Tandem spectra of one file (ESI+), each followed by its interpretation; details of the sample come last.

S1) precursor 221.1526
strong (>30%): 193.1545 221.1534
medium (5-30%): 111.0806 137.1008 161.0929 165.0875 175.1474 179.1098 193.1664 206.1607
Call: Ion formula probably C14H21O2+. This scan alone may not settle the call. Eluted at 670 s.

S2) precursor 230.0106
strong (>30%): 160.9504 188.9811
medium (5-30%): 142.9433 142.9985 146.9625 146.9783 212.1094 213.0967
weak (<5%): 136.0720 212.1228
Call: Likely inorganic or metal-containing ion. Eluted at 670 s.

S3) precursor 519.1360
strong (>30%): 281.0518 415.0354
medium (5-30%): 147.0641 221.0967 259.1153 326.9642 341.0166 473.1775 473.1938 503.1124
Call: Likely siloxane background ion. Eluted at 669 s.

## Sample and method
Acquired on: TripleTOF 5600
This injection: material: culture medium; treatment: 5.13 M NaCl; run type: medium control; method: TripleTOF 5600+ positive, Phenyl-Hexyl nanoLC
Project: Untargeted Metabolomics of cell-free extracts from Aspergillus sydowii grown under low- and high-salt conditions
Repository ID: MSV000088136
